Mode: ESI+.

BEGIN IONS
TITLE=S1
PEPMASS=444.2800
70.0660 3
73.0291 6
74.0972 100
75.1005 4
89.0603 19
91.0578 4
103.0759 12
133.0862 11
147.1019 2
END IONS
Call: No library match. Ranked ion formulas (unconfirmed): C19H42NO10+ 0.46; C23H42NO5S+ 0.09. Small ions: 133.0862 C6H13O3+, 103.0759 C5H11O2+, 89.0603 C4H9O2+, 74.0972 C4H12N+, 73.0291 C3H5O2+. Often a marker: 89.0603 (polyethylene glycol unit); isomers are possible. It comes off at 8.9 min.

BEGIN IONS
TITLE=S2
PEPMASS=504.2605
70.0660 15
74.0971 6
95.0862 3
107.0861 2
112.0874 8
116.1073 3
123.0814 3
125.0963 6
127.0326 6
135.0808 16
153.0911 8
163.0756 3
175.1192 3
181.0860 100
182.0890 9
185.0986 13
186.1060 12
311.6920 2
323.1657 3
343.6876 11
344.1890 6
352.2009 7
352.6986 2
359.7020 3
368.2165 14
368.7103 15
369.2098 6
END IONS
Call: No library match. No confident formula. Small ions: 135.0808 C9H11O+, 125.0963 C8H13O+, 112.0874 C5H10N3+, 74.0971 C4H12N+, 70.0660 C4H8N+. It comes off at 8.9 min.

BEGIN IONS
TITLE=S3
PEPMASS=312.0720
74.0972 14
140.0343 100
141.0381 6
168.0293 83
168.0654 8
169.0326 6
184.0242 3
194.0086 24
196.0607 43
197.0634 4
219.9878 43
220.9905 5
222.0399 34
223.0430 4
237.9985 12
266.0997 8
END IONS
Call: Tentative composition C13H14NO8+. Estimated probability 0.76. It comes off at 9.4 min.
Peaks:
- 140.0343: C6H6NO3+ (loss of C7H8O5)
- 168.0293: C7H6NO4+ (loss of C6H8O4)
- 168.0654: C8H10NO3+ (loss of C5H4O5)
- 196.0607: C9H10NO4+ (loss of C4H4O4)
- 222.0399: C10H8NO5+ (loss of C3H6O3)

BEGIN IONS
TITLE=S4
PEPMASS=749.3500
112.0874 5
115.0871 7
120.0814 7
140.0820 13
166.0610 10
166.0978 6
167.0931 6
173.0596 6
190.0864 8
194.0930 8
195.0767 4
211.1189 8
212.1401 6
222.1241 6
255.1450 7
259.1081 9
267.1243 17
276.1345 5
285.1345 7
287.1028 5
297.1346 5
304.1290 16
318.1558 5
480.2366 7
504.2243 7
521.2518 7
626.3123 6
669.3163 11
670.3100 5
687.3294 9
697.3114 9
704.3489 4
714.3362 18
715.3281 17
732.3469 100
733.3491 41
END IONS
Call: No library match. No confident formula. Small ions: 167.0931 C7H11N4O+, 166.0978 C8H12N3O+, 166.0610 C7H8N3O2+, 140.0820 C6H10N3O+, 120.0814 C8H10N+, 115.0871 C5H11N2O+. It comes off at 9.0 min.

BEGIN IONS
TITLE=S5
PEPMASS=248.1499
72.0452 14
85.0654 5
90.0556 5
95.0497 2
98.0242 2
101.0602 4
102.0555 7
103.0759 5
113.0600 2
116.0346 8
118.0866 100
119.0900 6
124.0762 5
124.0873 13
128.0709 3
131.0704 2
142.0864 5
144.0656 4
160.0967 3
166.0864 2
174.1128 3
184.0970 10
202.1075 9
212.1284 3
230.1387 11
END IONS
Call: Likely CCOC(=O)CCNC(=O)C(O)C(C)(C)CO (C11H21NO5, [M+H]+). Class: Carboxylic acids and derivatives. Estimated probability 0.74. It comes off at 9.1 min.
Structure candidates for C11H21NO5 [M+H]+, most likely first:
- CCOC(=O)CCNC(=O)C(O)C(C)(C)CO (0.74)
- none of these (0.26)
Peaks:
- 72.0452: C3H6NO+ (loss of C8H16O4)
- 85.0654: C5H9O+ (loss of C6H13NO4)
- 90.0556: C3H8NO2+ (loss of C8H14O3)
- 102.0555: C4H8NO2+ (loss of C7H14O3)
- 103.0759: C5H11O2+ (loss of C6H11NO3)
- 116.0346: C4H6NO3+ (loss of C7H16O2)
- 118.0866: C5H12NO2+ (*NCCC(=O)OCC)
- 124.0762: C7H10NO+ (loss of C4H12O4)
- 142.0864: C7H12NO2+ (loss of C4H10O3)
- 144.0656: C6H10NO3+ (loss of C5H12O2)
- 184.0970: C9H14NO3+ (loss of C2H8O2)
- 202.1075: C9H16NO4+ (loss of C2H6O)
- 230.1387: C11H20NO4+ (loss of H2O)

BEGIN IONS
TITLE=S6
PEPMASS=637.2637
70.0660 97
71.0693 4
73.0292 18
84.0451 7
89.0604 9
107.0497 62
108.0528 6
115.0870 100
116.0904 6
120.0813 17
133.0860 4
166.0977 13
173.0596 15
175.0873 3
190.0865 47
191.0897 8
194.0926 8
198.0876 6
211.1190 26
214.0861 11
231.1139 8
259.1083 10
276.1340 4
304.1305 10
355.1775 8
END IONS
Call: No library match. No confident formula. Small ions: 166.0977 C8H12N3O+, 120.0813 C8H10N+, 115.0870 C5H11N2O+, 107.0497 C7H7O+, 89.0604 C4H9O2+, 84.0451 C4H6NO+, 73.0292 C3H5O2+, 70.0660 C4H8N+. Often a marker: 120.0813 (phenylalanine immonium), 70.0660 (proline immonium); isomers are possible. It comes off at 9.4 min.

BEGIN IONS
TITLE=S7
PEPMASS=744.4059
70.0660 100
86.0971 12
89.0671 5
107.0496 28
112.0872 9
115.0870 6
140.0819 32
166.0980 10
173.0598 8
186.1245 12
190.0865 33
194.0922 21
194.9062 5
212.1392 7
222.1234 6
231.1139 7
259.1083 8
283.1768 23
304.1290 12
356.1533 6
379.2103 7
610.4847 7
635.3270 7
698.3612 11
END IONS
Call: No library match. No confident formula. Small ions: 166.0980 C8H12N3O+, 140.0819 C6H10N3O+, 115.0870 C5H11N2O+, 112.0872 C5H10N3+, 107.0496 C7H7O+, 86.0971 C5H12N+, 70.0660 C4H8N+. Often a marker: 70.0660 (proline immonium); isomers are possible. It comes off at 9.3 min.

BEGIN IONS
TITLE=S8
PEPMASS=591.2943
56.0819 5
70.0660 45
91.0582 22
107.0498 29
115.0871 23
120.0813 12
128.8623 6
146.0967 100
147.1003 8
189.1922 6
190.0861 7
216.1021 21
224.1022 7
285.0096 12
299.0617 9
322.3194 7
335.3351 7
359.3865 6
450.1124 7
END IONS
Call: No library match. No confident formula. Small ions: 146.0967 C10H12N+, 120.0813 C8H10N+, 115.0871 C5H11N2O+, 107.0498 C7H7O+, 70.0660 C4H8N+. Often a marker: 70.0660 (proline immonium); isomers are possible. It comes off at 9.1 min.

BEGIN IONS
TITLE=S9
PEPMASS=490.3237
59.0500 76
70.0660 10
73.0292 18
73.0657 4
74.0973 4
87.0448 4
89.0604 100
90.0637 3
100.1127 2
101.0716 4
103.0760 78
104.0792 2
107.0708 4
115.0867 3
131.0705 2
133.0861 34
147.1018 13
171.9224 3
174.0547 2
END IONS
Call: Likely COCCOCCOCCOCCOCCOCCOCCOCCOCCOCCO (C21H44O11, [M+NH4]+). Class: Organooxygen compounds. Estimated probability 0.72. It comes off at 9.0 min.
Structure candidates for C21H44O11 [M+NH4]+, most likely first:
- COCCOCCOCCOCCOCCOCCOCCOCCOCCOCCO (0.72)
- none of these (0.28)
Peaks:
- 59.0500: C3H7O+
- 73.0292: C3H5O2+
- 89.0604: C4H9O2+
- 103.0760: C5H11O2+ (*CCOCCOC)
- 133.0861: C6H13O3+
- 147.1018: C7H15O3+ (*CCOCCOCCOC)

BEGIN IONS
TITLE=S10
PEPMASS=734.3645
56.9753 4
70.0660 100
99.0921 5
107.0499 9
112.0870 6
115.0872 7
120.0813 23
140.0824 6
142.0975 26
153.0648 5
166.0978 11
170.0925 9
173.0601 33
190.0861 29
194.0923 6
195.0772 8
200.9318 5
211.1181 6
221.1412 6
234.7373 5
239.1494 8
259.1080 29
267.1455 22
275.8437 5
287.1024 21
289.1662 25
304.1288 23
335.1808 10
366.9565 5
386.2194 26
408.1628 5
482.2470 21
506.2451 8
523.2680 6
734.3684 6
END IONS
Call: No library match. No confident formula. Small ions: 170.0925 C7H12N3O2+, 166.0978 C8H12N3O+, 142.0975 C6H12N3O+, 140.0824 C6H10N3O+, 120.0813 C8H10N+, 115.0872 C5H11N2O+, 112.0870 C5H10N3+, 107.0499 C7H7O+, 99.0921 C5H11N2+, 70.0660 C4H8N+. Often a marker: 120.0813 (phenylalanine immonium), 70.0660 (proline immonium); isomers are possible. It comes off at 9.0 min.

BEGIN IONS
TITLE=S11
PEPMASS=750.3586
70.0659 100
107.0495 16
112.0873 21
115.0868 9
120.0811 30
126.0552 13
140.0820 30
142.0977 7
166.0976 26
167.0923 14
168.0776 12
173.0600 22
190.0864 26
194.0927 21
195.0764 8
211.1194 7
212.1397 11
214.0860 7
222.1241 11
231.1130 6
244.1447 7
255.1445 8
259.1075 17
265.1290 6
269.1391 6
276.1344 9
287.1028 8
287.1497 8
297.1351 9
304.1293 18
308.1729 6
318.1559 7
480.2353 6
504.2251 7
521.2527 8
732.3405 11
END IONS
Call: Tentative composition C36H48N9O9+. Estimated probability 0.81. It comes off at 8.9 min.
Peaks:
- 70.0659: C4H8N+
- 107.0495: C7H7O+
- 112.0873: C5H10N3+
- 115.0868: C5H11N2O+
- 120.0811: C8H10N+
- 126.0552: C6H8NO2+
- 140.0820: C6H10N3O+
- 142.0977: C6H12N3O+
- 166.0976: C8H12N3O+
- 168.0776: C7H10N3O2+
- 173.0600: C11H9O2+
- 190.0864: C11H12NO2+
- 194.0927: C9H12N3O2+
- 195.0764: C9H11N2O3+
- 211.1194: C9H15N4O2+
- 212.1397: C10H18N3O2+
- 222.1241: C11H16N3O2+
- 231.1130: C13H15N2O2+
- 244.1447: C14H18N3O+
- 255.1445: C10H23O7+
- 259.1075: C12H13N5O2+•
- 265.1290: C11H21O7+
- 269.1391: C14H21O5+
- 276.1344: C14H18N3O3+
- 287.1028: C15H15N2O4+
- 287.1497: C14H23O6+
- 304.1293: C15H18N3O4+
- 308.1729: C14H22N5O3+

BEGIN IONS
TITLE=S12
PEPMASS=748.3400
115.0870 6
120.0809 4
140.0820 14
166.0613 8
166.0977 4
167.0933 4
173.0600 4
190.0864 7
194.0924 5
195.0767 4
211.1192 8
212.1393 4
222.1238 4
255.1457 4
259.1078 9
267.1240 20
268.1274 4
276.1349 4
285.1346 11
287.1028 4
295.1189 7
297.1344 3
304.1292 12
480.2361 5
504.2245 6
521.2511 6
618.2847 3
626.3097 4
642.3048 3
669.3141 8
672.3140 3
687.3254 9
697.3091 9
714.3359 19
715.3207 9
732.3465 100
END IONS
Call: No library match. No confident formula. Small ions: 140.0820 C6H10N3O+, 115.0870 C5H11N2O+. It comes off at 8.9 min.

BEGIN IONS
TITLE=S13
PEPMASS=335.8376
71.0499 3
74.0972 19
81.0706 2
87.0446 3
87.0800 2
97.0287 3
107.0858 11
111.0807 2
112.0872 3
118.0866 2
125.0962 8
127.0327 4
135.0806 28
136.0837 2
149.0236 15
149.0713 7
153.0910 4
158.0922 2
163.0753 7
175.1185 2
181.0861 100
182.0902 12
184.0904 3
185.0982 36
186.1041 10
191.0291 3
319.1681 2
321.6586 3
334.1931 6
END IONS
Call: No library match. No confident formula. Small ions: 107.0858 C8H11+, 74.0972 C4H12N+. It comes off at 9.1 min.

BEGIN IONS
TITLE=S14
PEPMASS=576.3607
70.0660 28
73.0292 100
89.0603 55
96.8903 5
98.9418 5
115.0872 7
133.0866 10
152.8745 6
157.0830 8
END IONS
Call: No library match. No confident formula. Small ions: 133.0866 C6H13O3+, 115.0872 C5H11N2O+, 89.0603 C4H9O2+, 73.0292 C3H5O2+, 70.0660 C4H8N+. Often a marker: 89.0603 (polyethylene glycol unit), 70.0660 (proline immonium); isomers are possible. It comes off at 9.2 min.

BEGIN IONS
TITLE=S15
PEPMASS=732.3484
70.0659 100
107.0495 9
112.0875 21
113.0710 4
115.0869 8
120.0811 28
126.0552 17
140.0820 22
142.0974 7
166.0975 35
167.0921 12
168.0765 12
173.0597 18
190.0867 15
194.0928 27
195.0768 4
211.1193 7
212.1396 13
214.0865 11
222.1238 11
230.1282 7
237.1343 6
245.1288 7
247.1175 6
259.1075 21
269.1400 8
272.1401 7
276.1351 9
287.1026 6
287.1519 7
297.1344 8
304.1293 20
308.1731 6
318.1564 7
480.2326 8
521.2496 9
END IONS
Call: [M+H]+ of C36H45N9O8; a weak lead is cyclotheonamide A, N=C(N)NCCCC1NC(=O)C2CCCN2C(=O)C(NC=O)CNC(=O)C=CC(Cc2ccc(O)cc2)NC(=O)C(Cc2ccccc2)NC(=O)C1=O or something close to it. Class: Carboxylic acids and derivatives. Estimated probability 0.51. It comes off at 9.2 min.
Structure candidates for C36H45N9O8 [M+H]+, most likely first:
- cyclotheonamide A, N=C(N)NCCCC1NC(=O)C2CCCN2C(=O)C(NC=O)CNC(=O)C=CC(Cc2ccc(O)cc2)NC(=O)C(Cc2ccccc2)NC(=O)C1=O (0.35)
- N=C(N)N1CCCC2NC(=O)C3CCCN3C(=O)C(NC=O)CNC(=O)C=CC(Cc3ccc(O)cc3)NC(=O)C(Cc3ccccc3)NC(=O)C21O (0.05)
- NC1=NC(=O)C2(O)C(NC(=O)C3CCCN3C(=O)C(CNC(=O)CC3NC(Cc4ccccc4)C(=O)NC3Cc3ccc(O)cc3)NC=O)CCCN12 (0.03)
- NC1=NC(=O)C2(O)C(NC(=O)C3CCCN3C(=O)C(CNC(=O)C=CC(Cc3ccc(O)cc3)NC(=O)C(N)Cc3ccccc3)NC=O)CCCN12 (0.03)
- none of these (0.54)
Peaks:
- 70.0659: C4H8N+
- 107.0495: C7H7O+
- 112.0875: C5H10N3+
- 115.0869: C5H11N2O+
- 120.0811: C8H10N+
- 126.0552: C6H8NO2+
- 140.0820: C6H10N3O+
- 142.0974: C6H12N3O+
- 166.0975: C8H12N3O+
- 167.0921: C6H15O5+
- 168.0765: C7H10N3O2+
- 173.0597: C11H9O2+
- 190.0867: C11H12NO2+
- 194.0928: C9H12N3O2+
- 212.1396: C10H18N3O2+
- 214.0865: C13H12NO2+
- 222.1238: C11H16N3O2+
- 237.1343: C10H21O6+
- 245.1288: C14H17N2O2+
- 272.1401: C15H18N3O2+
- 276.1351: C14H18N3O3+
- 287.1519: C15H19N4O2+
- 304.1293: C15H18N3O4+
- 308.1731: C14H22N5O3+
- 521.2496: C22H33N8O7+

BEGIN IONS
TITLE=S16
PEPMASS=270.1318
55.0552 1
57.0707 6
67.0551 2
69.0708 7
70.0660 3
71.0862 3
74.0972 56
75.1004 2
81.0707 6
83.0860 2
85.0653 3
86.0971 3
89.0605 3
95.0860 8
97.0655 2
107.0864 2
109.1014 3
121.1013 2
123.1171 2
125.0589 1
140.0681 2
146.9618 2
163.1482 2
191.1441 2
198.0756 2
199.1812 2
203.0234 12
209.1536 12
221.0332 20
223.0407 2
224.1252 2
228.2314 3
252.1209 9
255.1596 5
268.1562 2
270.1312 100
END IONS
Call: [M+Na]+ of C11H21NO5; best candidate, uncertain: CCOC(=O)CCNC(=O)C(O)C(C)(C)CO. Class: Carboxylic acids and derivatives. Another ion of the same compound would help confirm this. Estimated probability 0.70. It comes off at 9.1 min.
Peaks:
- 57.0707: C4H9+
- 69.0708: C5H9+
- 70.0660: C4H8N+
- 71.0862: C5H11+ (loss of C6H10NNaO5)
- 74.0972: C4H12N+ (loss of C7H9NaO5)
- 81.0707: C6H9+ (loss of C5H12NNaO5)
- 83.0860: C6H11+ (loss of C5H10NNaO5)
- 85.0653: C5H9O+ (loss of C6H12NNaO4)
- 86.0971: C5H12N+ (loss of C6H9NaO5)
- 89.0605: C4H9O2+ (loss of C7H12NNaO3)
- 95.0860: C7H11+ (loss of C4H10NNaO5)
- 109.1014: C8H13+ (loss of C3H8NNaO5)
- 123.1171: C9H15+ (loss of C2H6NNaO5)
- 252.1209: C11H19NNaO4+ (loss of H2O)
- 270.1312: precursor

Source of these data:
Species: Theonella swinhoei
Mass spectrometer: Q Exactive
Strain: yellow chemotype
Material: whole sponge
Title: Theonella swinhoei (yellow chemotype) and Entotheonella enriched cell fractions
